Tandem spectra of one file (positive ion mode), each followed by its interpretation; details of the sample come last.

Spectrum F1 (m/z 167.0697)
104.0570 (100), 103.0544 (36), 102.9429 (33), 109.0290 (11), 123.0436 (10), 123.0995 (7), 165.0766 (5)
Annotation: C9H11O3+; most likely C9H10O3 as [M+H]+. No structure assigned. Much of the strong signal is not assigned to this ion. Eluted at 1.5 min.

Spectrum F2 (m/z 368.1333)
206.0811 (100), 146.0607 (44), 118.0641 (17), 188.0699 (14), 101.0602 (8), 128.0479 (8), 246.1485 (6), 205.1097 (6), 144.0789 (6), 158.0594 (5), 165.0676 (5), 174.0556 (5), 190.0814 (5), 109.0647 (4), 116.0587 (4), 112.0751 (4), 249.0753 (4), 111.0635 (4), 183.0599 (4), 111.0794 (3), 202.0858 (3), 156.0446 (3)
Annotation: Ion formula probably C17H22NO8+. Confidence 0.66. Eluted at 2.7 min.
Assigned peaks: 101.0602 = C5H9O2+; 109.0647 = C7H9O+; 112.0751 = C6H10NO+; 118.0641 = C8H8N+; 128.0479 = C9H6N+; 144.0789 = C10H10N+; 146.0607 = C9H8NO+; 158.0594 = C10H8NO+; 174.0556 = C10H8NO2+; 188.0699 = C11H10NO2+; 206.0811 = C11H12NO3+; 246.1485 = C15H20NO2+

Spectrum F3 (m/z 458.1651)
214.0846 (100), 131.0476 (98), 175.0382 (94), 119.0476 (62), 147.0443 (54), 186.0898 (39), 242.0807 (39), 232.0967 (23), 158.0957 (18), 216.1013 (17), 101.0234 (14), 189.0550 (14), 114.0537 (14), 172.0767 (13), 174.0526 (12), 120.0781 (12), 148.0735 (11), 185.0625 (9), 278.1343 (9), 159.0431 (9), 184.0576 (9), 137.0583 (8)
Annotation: Candidate ion formulas, none certain: C20H28NO11+, score 0.55. If C20H28NO11+: fragment formulas: 242.0807 C14H12NO3+, 232.0967 C13H14NO3+, 216.1013 C13H14NO2+, 214.0846 C13H12NO2+, 189.0550 C11H9O3+, 186.0898 C12H12NO+, 175.0382 C10H7O3+, 159.0431 C10H7O2+, 158.0957 C11H12N+, 147.0443 C9H7O2+, 137.0583 C8H9O2+, 131.0476 C9H7O+, 119.0476 C8H7O+, 101.0234 C4H5O3+. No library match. Eluted at 1.9 min.

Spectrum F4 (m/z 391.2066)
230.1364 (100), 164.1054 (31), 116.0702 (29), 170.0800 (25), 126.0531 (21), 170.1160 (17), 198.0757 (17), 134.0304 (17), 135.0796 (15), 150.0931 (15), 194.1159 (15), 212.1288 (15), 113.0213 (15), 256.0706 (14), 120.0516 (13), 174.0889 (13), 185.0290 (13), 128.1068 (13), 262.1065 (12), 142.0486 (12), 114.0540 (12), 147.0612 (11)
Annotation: Small ions: 116.0702 C5H10NO2+. Candidate ion formulas, none certain: C17H31N2O8+, score 0.20. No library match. Eluted at 2.4 min.

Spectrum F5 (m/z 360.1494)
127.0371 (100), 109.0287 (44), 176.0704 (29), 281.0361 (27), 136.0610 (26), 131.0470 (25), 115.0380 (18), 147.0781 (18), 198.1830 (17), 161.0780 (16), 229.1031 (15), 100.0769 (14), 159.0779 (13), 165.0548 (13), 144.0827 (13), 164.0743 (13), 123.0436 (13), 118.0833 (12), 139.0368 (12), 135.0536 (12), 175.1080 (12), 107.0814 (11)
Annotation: No confident formula. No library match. Eluted at 2.3 min.

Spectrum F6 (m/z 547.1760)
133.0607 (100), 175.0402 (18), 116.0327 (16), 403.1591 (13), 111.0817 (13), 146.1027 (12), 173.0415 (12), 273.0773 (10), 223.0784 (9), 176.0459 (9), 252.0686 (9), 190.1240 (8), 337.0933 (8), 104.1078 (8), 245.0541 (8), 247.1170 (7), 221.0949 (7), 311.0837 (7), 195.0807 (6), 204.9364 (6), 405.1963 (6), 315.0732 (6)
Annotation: Small ions: 116.0327 C4H6NO3+, 104.1078 C5H14NO+. No confident formula. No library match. Eluted at 3.2 min.

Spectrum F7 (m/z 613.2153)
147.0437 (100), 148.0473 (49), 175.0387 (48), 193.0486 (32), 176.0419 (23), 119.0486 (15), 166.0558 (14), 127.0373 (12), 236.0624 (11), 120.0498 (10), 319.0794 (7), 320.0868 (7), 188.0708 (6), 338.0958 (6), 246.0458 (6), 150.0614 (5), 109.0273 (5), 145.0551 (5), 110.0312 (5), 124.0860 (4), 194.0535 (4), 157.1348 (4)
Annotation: C24H38NO17+; most likely C24H34O17 as [M+NH4]+. No structure assigned. What was isolated is the M+1 isotope of that ion. Confidence 0.75. Eluted at 2.3 min.

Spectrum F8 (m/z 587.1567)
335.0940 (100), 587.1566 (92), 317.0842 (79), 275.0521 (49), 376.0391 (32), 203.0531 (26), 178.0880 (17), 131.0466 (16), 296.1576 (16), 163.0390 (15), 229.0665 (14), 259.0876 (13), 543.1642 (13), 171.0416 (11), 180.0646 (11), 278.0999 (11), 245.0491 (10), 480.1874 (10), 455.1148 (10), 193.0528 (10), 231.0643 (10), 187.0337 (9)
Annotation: Ion formula probably C23H32NaO16+. Confidence 0.54. Eluted at 2.6 min.
Assigned peaks: 131.0466 = C7H8NaO+; 163.0390 = C9H7O3+; 171.0416 = C9H8NaO2+; 229.0665 = C8H14NaO6+; 231.0643 = C13H11O4+; 245.0491 = C6H13O10+; 455.1148 = C18H24NaO12+; 543.1642 = C22H32NaO14+; 587.1566 = C23H32NaO16+ (precursor)

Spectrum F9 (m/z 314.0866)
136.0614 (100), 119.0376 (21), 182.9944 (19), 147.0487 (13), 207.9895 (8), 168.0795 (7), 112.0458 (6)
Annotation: [M+Na]+ of C12H13N5O4; best candidate, uncertain: Toyocamycin, N#Cc1cn(C2OC(CO)C(O)C2O)c2ncnc(N)c12. Confidence 0.62. Eluted at 0.9 min.
Ranked candidates for C12H13N5O4 [M+Na]+: Toyocamycin, N#Cc1cn(C2OC(CO)C(O)C2O)c2ncnc(N)c12 0.62; none of these 0.38

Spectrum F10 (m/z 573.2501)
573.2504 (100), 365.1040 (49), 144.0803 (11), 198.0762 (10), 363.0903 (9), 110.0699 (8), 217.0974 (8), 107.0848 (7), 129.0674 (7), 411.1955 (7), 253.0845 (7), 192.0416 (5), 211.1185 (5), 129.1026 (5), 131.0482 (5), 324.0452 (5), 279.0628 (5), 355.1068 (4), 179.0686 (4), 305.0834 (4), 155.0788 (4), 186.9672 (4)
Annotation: Losses from the precursor: C6H10O5 to 411.1955. Small ions: 144.0803 C10H10N+. No confident formula. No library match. Eluted at 3.2 min.

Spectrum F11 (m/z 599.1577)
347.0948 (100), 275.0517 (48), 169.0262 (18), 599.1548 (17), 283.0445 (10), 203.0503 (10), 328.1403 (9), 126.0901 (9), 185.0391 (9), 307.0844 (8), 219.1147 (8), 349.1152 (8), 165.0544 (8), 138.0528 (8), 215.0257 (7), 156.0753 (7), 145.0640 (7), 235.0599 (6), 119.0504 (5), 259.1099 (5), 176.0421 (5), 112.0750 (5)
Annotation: Ion formula probably C24H32NaO16+. Confidence 0.54. Eluted at 3.0 min.
Assigned peaks: 145.0640 = C10H9O+; 165.0544 = C9H9O3+; 169.0262 = C9H6NaO2+; 203.0503 = C6H12NaO6+; 235.0599 = C12H11O5+; 275.0517 = C12H12NaO6+; 283.0445 = C12H11O8+; 307.0844 = C8H19O12+; 599.1548 = C24H32NaO16+ (precursor)

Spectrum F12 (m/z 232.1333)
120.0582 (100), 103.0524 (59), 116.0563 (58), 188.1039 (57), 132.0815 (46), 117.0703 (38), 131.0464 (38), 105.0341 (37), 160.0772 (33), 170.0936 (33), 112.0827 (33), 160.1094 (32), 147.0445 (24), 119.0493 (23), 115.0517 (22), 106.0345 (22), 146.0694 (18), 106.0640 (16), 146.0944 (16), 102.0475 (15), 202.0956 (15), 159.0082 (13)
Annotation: C14H18NO2+; most likely C14H17NO2 as [M+H]+. No structure assigned. Eluted at 3.2 min.

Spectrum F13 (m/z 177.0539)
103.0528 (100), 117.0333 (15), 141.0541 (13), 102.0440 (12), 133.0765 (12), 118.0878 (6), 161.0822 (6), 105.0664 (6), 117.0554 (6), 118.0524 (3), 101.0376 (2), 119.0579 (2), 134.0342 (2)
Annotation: C10H9O3+; most likely C10H8O3 as [M+H]+. No structure assigned. Confidence 0.83. Eluted at 1.6 min.
Assigned peaks: 103.0528 = C8H7+; 117.0333 = C8H5O+
Ranked candidates for C10H8O3 [M+H]+: 4-Methylumbelliferone, Cc1cc(=O)oc2cc(O)ccc12 0.11; 5-(oxiran-2-yl)-3H-2-benzofuran-1-one, O=C1OCc2cc(C3CO3)ccc21 0.03; none of these 0.86

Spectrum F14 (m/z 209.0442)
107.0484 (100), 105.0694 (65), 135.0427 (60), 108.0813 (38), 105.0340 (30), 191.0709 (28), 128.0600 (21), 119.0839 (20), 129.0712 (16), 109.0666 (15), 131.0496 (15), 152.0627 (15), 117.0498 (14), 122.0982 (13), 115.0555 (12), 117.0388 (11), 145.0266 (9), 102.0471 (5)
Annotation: Ion formula probably C10H9O5+. Confidence 0.87. Eluted at 2.5 min.
Assigned peaks: 105.0340 = C7H5O+; 107.0484 = C7H7O+; 131.0496 = C9H7O+; 135.0427 = C8H7O2+; 145.0266 = C9H5O2+

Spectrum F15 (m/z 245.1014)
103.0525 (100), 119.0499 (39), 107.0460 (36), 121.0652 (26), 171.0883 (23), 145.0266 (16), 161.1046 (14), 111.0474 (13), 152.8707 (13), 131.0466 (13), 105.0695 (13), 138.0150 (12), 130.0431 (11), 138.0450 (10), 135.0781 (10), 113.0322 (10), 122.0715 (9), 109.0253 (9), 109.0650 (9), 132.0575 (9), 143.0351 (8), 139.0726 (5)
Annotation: Small ions: 121.0652 C8H9O+, 105.0695 C8H9+. No confident formula. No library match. Eluted at 2.1 min.

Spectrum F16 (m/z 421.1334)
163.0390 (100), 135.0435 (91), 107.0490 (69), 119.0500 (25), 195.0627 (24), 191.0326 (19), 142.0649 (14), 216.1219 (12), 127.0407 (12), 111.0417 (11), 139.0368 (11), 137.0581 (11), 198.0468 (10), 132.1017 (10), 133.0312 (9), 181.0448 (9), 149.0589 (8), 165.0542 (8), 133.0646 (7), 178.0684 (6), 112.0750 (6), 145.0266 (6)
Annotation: C17H25O12+; most likely C17H24O12 as [M+H]+. No structure assigned. Confidence 0.78. Eluted at 2.5 min.
Assigned peaks: 107.0490 = C7H7O+; 119.0500 = C8H7O+; 133.0646 = C9H9O+; 135.0435 = C8H7O2+; 137.0581 = C8H9O2+; 145.0266 = C9H5O2+; 149.0589 = C9H9O2+; 163.0390 = C9H7O3+; 165.0542 = C9H9O3+; 191.0326 = C10H7O4+

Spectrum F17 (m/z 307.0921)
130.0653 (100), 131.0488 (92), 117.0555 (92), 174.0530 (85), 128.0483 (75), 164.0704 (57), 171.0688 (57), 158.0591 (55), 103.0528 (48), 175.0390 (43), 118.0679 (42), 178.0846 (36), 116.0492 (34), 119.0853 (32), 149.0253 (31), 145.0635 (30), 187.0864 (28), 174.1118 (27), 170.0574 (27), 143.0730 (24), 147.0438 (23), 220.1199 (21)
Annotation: Candidate ion formulas, none certain: C14H15N2O6+, score 0.62. If right, neutral C14H14N2O6, [M+H]+. If C14H15N2O6+: main product ions: 187.0864 C11H11N2O+, 178.0846 C10H12NO2+, 175.0390 C10H7O3+, 174.0530 C10H8NO2+, 164.0704 C9H10NO2+, 158.0591 C10H8NO+, 147.0438 C9H7O2+, 145.0635 C10H9O+, 131.0488 C9H7O+, 130.0653 C9H8N+, 128.0483 C9H6N+, 119.0853 C9H11+, 117.0555 C5H9O3+, 116.0492 C8H6N+, 103.0528 C8H7+. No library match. Eluted at 1.6 min.

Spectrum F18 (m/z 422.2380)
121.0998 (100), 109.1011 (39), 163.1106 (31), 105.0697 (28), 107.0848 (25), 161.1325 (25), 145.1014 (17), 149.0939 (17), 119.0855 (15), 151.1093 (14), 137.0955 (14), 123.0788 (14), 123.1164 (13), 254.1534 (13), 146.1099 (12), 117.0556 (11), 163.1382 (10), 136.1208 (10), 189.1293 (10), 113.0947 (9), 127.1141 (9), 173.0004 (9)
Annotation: Small ions: 161.1325 C12H17+, 145.1014 C11H13+, 123.1164 C9H15+, 119.0855 C9H11+, 109.1011 C8H13+, 105.0697 C8H9+. No confident formula. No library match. Eluted at 2.8 min.

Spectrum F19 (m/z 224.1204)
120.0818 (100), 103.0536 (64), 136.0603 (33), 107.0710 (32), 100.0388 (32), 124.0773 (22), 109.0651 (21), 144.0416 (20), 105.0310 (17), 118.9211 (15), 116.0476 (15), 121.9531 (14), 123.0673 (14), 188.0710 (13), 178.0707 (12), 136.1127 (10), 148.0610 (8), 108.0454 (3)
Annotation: Small ions: 136.1127 C9H14N+. No confident formula. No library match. Eluted at 1.1 min.

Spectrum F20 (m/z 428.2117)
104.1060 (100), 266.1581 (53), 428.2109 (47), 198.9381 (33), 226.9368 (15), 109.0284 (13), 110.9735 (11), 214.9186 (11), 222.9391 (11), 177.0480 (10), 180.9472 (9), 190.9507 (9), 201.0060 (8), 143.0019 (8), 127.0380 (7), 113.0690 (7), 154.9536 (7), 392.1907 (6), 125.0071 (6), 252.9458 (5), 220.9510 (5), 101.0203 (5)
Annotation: Losses from the precursor: C6H10O5 to 266.1581, C12H20O10 to 104.1060. Small ions: 104.1060 C5H14NO+. Commonly read as 104.1060 (choline), though other structures fit. No confident formula. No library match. Eluted at 0.7 min.

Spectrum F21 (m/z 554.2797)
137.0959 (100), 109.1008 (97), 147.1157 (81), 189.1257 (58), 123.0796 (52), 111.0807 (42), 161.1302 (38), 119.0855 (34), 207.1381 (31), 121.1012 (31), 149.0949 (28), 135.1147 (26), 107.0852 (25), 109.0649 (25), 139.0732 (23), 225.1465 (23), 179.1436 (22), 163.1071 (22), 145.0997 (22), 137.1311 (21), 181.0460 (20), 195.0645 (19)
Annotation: Small ions: 121.1012 C9H13+, 119.0855 C9H11+, 109.1008 C8H13+, 107.0852 C8H11+. No confident formula. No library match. Eluted at 3.0 min.

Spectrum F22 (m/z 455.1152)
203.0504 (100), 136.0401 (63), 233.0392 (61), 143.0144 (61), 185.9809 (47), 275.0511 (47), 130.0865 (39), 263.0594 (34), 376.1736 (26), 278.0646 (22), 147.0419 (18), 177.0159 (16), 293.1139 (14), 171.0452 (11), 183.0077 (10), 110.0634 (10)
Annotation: Tentatively Asperulosidic acid, CC(=O)OCC1=CC(O)C2C(C(=O)O)=COC(OC3OC(CO)C(O)C(O)C3O)C12 or a related isomer (C18H24O12, [M+Na]+). Likely class: Prenol lipids. This ion alone may not settle the call. Confidence 0.66. Eluted at 1.7 min.
Assigned peaks: 147.0419 = C7H8NaO2+; 177.0159 = C7H6NaO4+; 203.0504 = C6H12NaO6+; 233.0392 = C10H10NaO5+; 263.0594 = C6H15O11+; 275.0511 = C12H12NaO6+

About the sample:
Species: Oldenlandia diffusa
Acquired on: 6545 Q-TOF LC/MS
Preparation in this study: 50% ethanol extract; LC-Q-TOF (Agilent 6545), positive ion mode, data-dependent acquisition.
Material: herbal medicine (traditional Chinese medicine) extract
Extract: 50% ethanol
Title: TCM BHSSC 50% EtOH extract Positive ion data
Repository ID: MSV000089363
